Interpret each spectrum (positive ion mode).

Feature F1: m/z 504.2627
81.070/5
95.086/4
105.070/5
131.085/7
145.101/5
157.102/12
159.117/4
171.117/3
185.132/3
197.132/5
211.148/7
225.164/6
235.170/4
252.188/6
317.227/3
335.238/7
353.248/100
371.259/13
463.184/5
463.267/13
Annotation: Best ion formula, uncertain: C24H42NO8S+. Retention 3.0 min.

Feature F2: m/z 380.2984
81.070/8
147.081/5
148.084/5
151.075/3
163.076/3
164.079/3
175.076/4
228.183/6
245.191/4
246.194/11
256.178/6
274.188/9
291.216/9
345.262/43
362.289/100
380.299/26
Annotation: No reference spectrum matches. Candidate ion formulas, none certain: C23H42NOS+ 0.31. Losses from the precursor: H2O to 362.289, H2O + NH3 to 345.262. By mass alone: 81.070 C6H9+. Retention 3.6 min.

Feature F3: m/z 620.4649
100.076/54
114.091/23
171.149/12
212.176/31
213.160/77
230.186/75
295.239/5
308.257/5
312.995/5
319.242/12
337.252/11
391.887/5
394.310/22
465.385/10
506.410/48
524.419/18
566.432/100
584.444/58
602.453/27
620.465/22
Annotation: Best ion formula, uncertain: C35H62N3O6+. (p = 0.76). Retention 3.8 min.
Assigned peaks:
  100.076 C5H10NO+
  114.091 C6H12NO+
  171.149 C9H19N2O+
  212.176 C11H22N3O+
  213.160 C11H21N2O2+
  230.186 C11H24N3O2+
  295.239 C17H31N2O2+
  319.242 C24H31+
  337.252 C24H33O+
  394.310 C24H42O4+•
  506.410 C33H52N3O+ (loss of C2H10O5)
  524.419 C30H56N2O5+•
  566.432 C35H56N3O3+ (loss of 3 H2O)
  584.444 C35H58N3O4+ (loss of 2 H2O)
  602.453 C35H60N3O5+ (loss of H2O)
  620.465 precursor

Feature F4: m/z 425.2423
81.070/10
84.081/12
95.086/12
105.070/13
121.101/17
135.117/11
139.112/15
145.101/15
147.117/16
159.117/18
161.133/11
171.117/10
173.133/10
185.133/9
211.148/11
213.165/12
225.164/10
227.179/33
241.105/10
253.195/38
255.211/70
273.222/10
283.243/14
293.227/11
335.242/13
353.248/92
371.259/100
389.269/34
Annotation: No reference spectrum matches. Formula: undetermined. By mass alone: 173.133 C13H17+, 171.117 C13H15+, 161.133 C12H17+, 159.117 C12H15+, 147.117 C11H15+, 145.101 C11H13+, 139.112 C9H15O+, 135.117 C10H15+, 121.101 C9H13+, 105.070 C8H9+, 95.086 C7H11+, 84.081 C5H10N+, 81.070 C6H9+. Retention 3.4 min.

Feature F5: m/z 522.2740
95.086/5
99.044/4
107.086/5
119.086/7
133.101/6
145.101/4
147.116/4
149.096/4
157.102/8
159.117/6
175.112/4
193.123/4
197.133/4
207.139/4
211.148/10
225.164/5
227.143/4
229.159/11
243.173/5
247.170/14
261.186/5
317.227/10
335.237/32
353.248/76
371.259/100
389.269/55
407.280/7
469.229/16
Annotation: Ion formula C24H44NO9S+; adduct and structure open. Retention 3.2 min.

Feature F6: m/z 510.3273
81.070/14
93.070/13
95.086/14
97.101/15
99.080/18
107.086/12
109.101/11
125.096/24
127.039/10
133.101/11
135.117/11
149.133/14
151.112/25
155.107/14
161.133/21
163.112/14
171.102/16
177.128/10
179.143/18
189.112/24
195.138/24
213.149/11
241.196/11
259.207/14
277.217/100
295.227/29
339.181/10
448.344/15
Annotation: C24H48NO10+; most likely C24H44O10 as [M+NH4]+. No structure assigned. (p = 0.87). Retention 3.1 min.
Assigned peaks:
  81.070 C6H9+
  93.070 C7H9+
  95.086 C7H11+
  97.101 C7H13+
  99.080 C6H11O+
  107.086 C8H11+
  109.101 C8H13+
  125.096 C8H13O+
  127.039 C6H7O3+
  133.101 C10H13+
  135.117 C10H15+
  149.133 C11H17+
  151.112 C10H15O+
  155.107 C9H15O2+
  161.133 C12H17+
  163.112 C11H15O+
  171.102 C9H15O3+
  177.128 C12H17O+
  179.143 C12H19O+
  189.112 C9H17O4+
  195.138 C12H19O2+
  213.149 C12H21O3+
  241.196 C18H25+
  259.207 C18H27O+
  277.217 C18H29O2+

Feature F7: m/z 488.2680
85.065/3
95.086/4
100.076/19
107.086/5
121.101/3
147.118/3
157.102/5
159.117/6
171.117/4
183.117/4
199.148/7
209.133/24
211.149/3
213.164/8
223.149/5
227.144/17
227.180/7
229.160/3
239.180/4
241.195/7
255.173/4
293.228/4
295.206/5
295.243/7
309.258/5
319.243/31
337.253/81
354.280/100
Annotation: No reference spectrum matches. Formula: undetermined. By mass alone: 159.117 C12H15+, 157.102 C12H13+, 100.076 C5H10NO+. Retention 3.1 min.

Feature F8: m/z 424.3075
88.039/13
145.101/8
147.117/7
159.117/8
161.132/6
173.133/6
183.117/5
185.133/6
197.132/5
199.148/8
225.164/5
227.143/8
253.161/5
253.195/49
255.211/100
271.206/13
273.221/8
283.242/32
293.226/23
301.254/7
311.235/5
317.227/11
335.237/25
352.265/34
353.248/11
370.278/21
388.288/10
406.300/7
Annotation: Best ion formula, uncertain: C24H42NO5+. Some main peaks are unassigned, so the spectrum may be mixed. Retention 3.2 min.

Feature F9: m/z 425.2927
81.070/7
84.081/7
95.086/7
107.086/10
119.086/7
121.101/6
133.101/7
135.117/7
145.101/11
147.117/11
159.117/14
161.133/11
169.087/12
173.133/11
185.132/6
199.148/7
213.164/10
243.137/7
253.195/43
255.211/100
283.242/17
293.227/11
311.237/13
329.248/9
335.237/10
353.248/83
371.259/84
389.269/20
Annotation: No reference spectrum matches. Formula: undetermined. By mass alone: 173.133 C13H17+, 169.087 C9H13O3+, 161.133 C12H17+, 159.117 C12H15+, 147.117 C11H15+, 145.101 C11H13+, 135.117 C10H15+, 133.101 C10H13+, 121.101 C9H13+, 119.086 C9H11+, 107.086 C8H11+, 95.086 C7H11+, 84.081 C5H10N+, 81.070 C6H9+. Retention 3.4 min.

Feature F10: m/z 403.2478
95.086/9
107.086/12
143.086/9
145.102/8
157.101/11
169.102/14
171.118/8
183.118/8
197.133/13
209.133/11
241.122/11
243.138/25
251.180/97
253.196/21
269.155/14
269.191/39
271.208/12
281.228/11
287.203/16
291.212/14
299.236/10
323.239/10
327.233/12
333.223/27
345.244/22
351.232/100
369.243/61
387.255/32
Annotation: Best ion formula, uncertain: C24H35O5+. (p = 0.58). Retention 3.1 min.
Assigned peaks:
  95.086 C7H11+
  107.086 C8H11+
  143.086 C11H11+
  145.102 C11H13+
  157.101 C12H13+
  169.102 C13H13+
  171.118 C13H15+
  183.118 C14H15+
  197.133 C15H17+
  209.133 C16H17+ (loss of C8H18O5)
  241.122 C16H17O2+ (loss of C8H18O3)
  243.138 C16H19O2+ (loss of C8H16O3)
  251.180 C19H23+ (loss of C5H12O5)
  253.196 C19H25+ (loss of C5H10O5)
  269.191 C19H25O+ (loss of C5H10O4)
  281.228 C21H29+ (loss of C3H6O5)
  291.212 C22H27+ (loss of C2H8O5)
  323.239 C23H31O+ (loss of CH4O4)
  327.233 C22H31O2+ (loss of C2H4O3)
  345.244 C22H33O3+ (loss of C2H2O2)

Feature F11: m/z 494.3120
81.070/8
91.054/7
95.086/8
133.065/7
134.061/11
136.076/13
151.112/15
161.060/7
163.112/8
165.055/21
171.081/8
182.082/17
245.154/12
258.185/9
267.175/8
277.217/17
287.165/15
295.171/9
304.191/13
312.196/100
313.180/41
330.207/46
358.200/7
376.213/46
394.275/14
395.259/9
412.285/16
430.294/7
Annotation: C27H44NO7+; most likely C27H43NO7 as [M+H]+. No structure assigned. (p = 0.72). Retention 3.3 min.
Assigned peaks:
  81.070 C6H9+
  91.054 C7H7+
  95.086 C7H11+
  133.065 C9H9O+
  134.061 C8H8NO+
  136.076 C8H10NO+
  151.112 C10H15O+
  161.060 C10H9O2+
  163.112 C11H15O+
  165.055 C9H9O3+
  171.081 C12H11O+
  182.082 C9H12NO3+
  245.154 C16H21O2+
  258.185 C17H24NO+
  267.175 C19H23O+
  277.217 C18H29O2+
  287.165 C18H23O3+
  304.191 C18H26NO3+ (loss of C9H18O4)
  330.207 C20H28NO3+ (loss of C7H16O4)
  376.213 C21H30NO5+ (loss of C6H14O2)
  394.275 C26H36NO2+ (loss of CH8O5)
  395.259 C26H35O3+ (loss of CH9NO4)
  412.285 C26H38NO3+ (loss of CH6O4)

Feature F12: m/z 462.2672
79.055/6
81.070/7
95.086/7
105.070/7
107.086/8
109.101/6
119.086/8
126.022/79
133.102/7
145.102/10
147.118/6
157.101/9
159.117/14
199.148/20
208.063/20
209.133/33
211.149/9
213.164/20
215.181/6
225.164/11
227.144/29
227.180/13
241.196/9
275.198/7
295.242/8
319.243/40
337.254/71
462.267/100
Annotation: Best ion formula, uncertain: C26H40NO4S+. (p = 0.64). Retention 3.4 min.
Assigned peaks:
  79.055 C6H7+
  81.070 C6H9+
  95.086 C7H11+
  105.070 C8H9+
  107.086 C8H11+
  109.101 C8H13+
  119.086 C9H11+
  126.022 C2H8NO3S+
  133.102 C10H13+
  145.102 C11H13+
  147.118 C11H15+
  157.101 C12H13+
  159.117 C12H15+
  199.148 C15H19+
  208.063 C7H14NO4S+
  209.133 C16H17+
  211.149 C16H19+
  213.164 C16H21+
  225.164 C17H21+
  227.144 C16H19O+
  227.180 C17H23+
  241.196 C18H25+
  295.242 C22H31+ (loss of C4H9NO4S)
  319.243 C24H31+ (loss of C2H9NO4S)
  337.254 C24H33O+ (loss of C2H7NO3S)
  462.267 precursor

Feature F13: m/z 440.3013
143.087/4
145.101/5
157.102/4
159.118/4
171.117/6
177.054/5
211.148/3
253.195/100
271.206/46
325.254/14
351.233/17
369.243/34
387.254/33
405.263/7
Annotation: C24H42NO6+; most likely C24H38O6 as [M+NH4]+. No structure assigned. Some main peaks are unassigned, so the spectrum may be mixed. Retention 3.7 min.

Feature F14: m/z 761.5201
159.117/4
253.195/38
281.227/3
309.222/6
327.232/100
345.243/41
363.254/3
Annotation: Best ion formula, uncertain: C44H73O10+. (p = 0.75). Retention 3.8 min.
Assigned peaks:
  253.195 C19H25+
  309.222 C22H29O+
  327.232 C22H31O2+
  345.243 C22H33O3+
Candidates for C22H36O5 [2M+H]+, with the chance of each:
  Bisnorcholic acid, CC(C(=O)O)C1CCC2C3C(O)CC4CC(O)CCC4(C)C3CC(O)C12C: 0.30
  Dinoravicholic acid, CC(C(=O)O)C1C(O)CC2C3C(O)CC4CC(O)CCC4(C)C3CCC21C: 0.13
  Dinorhyocholic acid, CC(C(=O)O)C1CCC2C3C(O)C(O)C4CC(O)CCC4(C)C3CCC12C: 0.04
  none of these: 0.53

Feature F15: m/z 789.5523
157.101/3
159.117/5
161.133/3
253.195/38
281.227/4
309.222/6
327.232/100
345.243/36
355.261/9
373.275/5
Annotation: Best ion formula, uncertain: C46H77O10+. This scan alone may not settle the call. (p = 0.54). Retention 3.8 min.
Assigned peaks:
  159.117 C12H15+
  253.195 C19H25+
  281.227 C21H29+
  309.222 C22H29O+
  327.232 C22H31O2+
  345.243 C22H33O3+
  373.275 C24H37O3+
Candidates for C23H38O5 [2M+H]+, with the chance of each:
  Norcholic acid, CC(CC(=O)O)C1CCC2C3C(O)CC4CC(O)CCC4(C)C3CC(O)C12C: 0.26
  Noravicholic acid, CC(CC(=O)O)C1C(O)CC2C3C(O)CC4CC(O)CCC4(C)C3CCC21C: 0.07
  none of these: 0.67

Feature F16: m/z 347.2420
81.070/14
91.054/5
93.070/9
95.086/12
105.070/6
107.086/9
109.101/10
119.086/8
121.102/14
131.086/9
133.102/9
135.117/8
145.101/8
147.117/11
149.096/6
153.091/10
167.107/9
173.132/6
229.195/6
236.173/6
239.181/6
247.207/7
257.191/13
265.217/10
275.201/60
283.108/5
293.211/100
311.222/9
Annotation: C18H35O6+; most likely C18H34O6 as [M+H]+. No structure assigned. Class: Fatty Acyls. (p = 0.98). Retention 3.5 min.
Assigned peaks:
  81.070 C6H9+
  91.054 C7H7+
  93.070 C7H9+
  95.086 C7H11+
  105.070 C8H9+
  107.086 C8H11+
  109.101 C8H13+
  119.086 C9H11+
  121.102 C9H13+
  131.086 C10H11+
  133.102 C10H13+
  135.117 C10H15+
  145.101 C11H13+
  147.117 C11H15+
  149.096 C10H13O+ (loss of C8H22O5)
  153.091 C9H13O2+ (loss of C9H22O4)
  167.107 C10H15O2+ (loss of C8H20O4)
  173.132 C13H17+ (loss of C5H18O6)
  229.195 C17H25+ (loss of CH10O6)
  247.207 C17H27O+ (loss of CH8O5)
  257.191 C18H25O+ (loss of H10O5)
  265.217 C17H29O2+ (loss of CH6O4)
  275.201 C18H27O2+ (loss of H8O4)
  293.211 C18H29O3+ (loss of 3 H2O)
  311.222 C18H31O4+ (loss of 2 H2O)
Candidates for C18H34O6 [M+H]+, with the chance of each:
  Phloionic acid, O=C(O)CCCCCCCC(O)C(O)CCCCCCCC(=O)O: 0.30
  none of these: 0.70

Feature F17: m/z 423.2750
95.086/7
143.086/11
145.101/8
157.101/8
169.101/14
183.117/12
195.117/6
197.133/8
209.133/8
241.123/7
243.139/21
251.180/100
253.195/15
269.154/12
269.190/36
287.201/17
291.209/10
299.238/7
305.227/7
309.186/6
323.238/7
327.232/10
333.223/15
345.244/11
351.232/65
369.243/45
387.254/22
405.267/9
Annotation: C24H39O6+; most likely C24H38O6 as [M+H]+. No structure assigned. Class: Steroids and steroid derivatives. (p = 0.94). Retention 3.0 min.
Assigned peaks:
  95.086 C7H11+
  143.086 C11H11+
  145.101 C11H13+
  157.101 C12H13+
  169.101 C13H13+
  183.117 C14H15+
  195.117 C15H15+
  197.133 C15H17+
  209.133 C16H17+
  287.201 C19H27O2+ (loss of C5H12O4)
  299.238 C21H31O+ (loss of C3H8O5)
  305.227 C23H29+ (loss of CH10O6)
  309.186 C21H25O2+ (loss of C3H14O4)
  323.238 C23H31O+ (loss of CH8O5)
  327.232 C22H31O2+ (loss of C2H8O4)
  333.223 C24H29O+ (loss of H10O5)
  345.244 C22H33O3+ (loss of C2H6O3)
  351.232 C24H31O2+ (loss of H8O4)
  369.243 C24H33O3+ (loss of 3 H2O)
  387.254 C24H35O4+ (loss of 2 H2O)

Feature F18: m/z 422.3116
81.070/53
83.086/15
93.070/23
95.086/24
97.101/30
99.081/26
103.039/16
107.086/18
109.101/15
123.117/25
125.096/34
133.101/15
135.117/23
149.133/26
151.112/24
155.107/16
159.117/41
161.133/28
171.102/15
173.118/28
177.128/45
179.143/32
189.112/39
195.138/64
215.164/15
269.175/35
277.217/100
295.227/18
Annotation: Likely the lipid MG 18:1;O3 (C21H40O7, [M+NH4]+). (p = 0.83). Retention 3.5 min.
Assigned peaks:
  81.070 C6H9+
  83.086 C6H11+
  93.070 C7H9+
  95.086 C7H11+
  97.101 C7H13+
  99.081 C6H11O+
  103.039 C4H7O3+
  107.086 C8H11+
  109.101 C8H13+
  123.117 C9H15+
  125.096 C8H13O+
  133.101 C10H13+
  135.117 C10H15+
  149.133 C11H17+
  151.112 C10H15O+
  155.107 C9H15O2+
  159.117 C12H15+
  161.133 C12H17+
  171.102 C9H15O3+
  173.118 C9H17O3+
  177.128 C12H17O+
  179.143 C12H19O+
  189.112 C9H17O4+
  195.138 C12H19O2+
  215.164 C12H23O3+
  277.217 C18H29O2+ (loss of C3H15NO5)
  295.227 C18H31O3+ (loss of C3H13NO4)

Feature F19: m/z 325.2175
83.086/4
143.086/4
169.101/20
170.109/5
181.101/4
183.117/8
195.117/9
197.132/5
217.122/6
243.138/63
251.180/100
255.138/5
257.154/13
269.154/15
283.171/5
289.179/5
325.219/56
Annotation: C22H29O2+; most likely C22H32O4 as [M+H-2H2O]+. No structure assigned. (p = 0.75). Retention 3.4 min.
Assigned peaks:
  83.086 C6H11+
  169.101 C13H13+ (loss of C9H16O2)
  181.101 C14H13+ (loss of C8H16O2)
  183.117 C14H15+ (loss of C8H14O2)
  195.117 C15H15+ (loss of C7H14O2)
  197.132 C15H17+ (loss of C7H12O2)
  217.122 C14H17O2+ (loss of C8H12)
  243.138 C16H19O2+ (loss of C6H10)
  251.180 C19H23+ (loss of C3H6O2)
  255.138 C17H19O2+ (loss of C5H10)
  257.154 C17H21O2+ (loss of C5H8)
  269.154 C18H21O2+ (loss of C4H8)
  325.219 precursor
Candidates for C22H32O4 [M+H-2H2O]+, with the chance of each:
  CCOC(=O)C1(C)CCCC2(C)c3ccc(C(C)(C)O)cc3C(O)CC12 (in silico): 0.13
  none of these: 0.87

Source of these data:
Organism or sample type: Mus musculus
Acquired on: Q Exactive
Study design: Fecal metabolomics of mice lacking the bile acid regulators Fxr and Shp (double knockout) and wild type, of both sexes, to study sex differences in bile acid excretion and liver cancer risk. Two samples come from mice given a bile acid sequestrant (cholestyramine).
Run details: material: feces; method: LC-MS/MS positive mode, Q Exactive, C18; extract: 50% methanol in water
Dataset: Sex differences in HCC mouse fecal
MassIVE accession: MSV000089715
